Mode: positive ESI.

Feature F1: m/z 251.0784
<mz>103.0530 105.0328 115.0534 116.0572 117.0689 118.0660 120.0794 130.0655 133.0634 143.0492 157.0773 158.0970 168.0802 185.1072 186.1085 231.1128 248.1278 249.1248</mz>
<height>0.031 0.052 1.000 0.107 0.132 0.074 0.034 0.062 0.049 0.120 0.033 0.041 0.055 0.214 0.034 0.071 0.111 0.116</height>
<ann>"" "C7H5O+" "C9H7+" "" "C9H9+" "C8H8N+" "" "C9H8N+" "" "C10H7O+" "" "C11H12N+ (C2NNaO2 lost)" "C12H10N+ (CH2NNaO2 lost)" "" "" "" "" ""</ann>
ID: Best ion formula, uncertain: C13H12N2NaO2+. Observed at 1.9 min.

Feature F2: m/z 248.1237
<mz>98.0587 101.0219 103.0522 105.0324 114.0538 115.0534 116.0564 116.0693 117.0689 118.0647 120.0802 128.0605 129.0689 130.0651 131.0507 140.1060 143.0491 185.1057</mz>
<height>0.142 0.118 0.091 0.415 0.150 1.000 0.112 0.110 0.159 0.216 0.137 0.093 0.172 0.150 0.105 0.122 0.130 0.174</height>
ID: Tentative formulas, best first: C14H18NO3+ (92% of fragment height). Fragments with one fitting formula: 116.0693 C5H10NO2+. Observed at 1.9 min.

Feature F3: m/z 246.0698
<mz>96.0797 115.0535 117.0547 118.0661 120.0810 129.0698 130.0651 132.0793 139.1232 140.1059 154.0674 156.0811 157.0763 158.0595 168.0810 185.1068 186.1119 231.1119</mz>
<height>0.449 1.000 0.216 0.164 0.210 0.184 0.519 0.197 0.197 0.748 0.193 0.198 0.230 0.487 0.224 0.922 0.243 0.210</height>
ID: Unknown. Observed at 1.8 min.

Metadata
Organism: Photorhabdus or Xenorhabdus
Instrument: impact
Preparation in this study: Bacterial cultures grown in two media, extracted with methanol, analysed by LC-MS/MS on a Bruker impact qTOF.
Method: Bruker impact qTOF LC-MS/MS
Material: bacterial culture extract
Extract: methanol
Title: PhotoXeno Thai screen
Tags: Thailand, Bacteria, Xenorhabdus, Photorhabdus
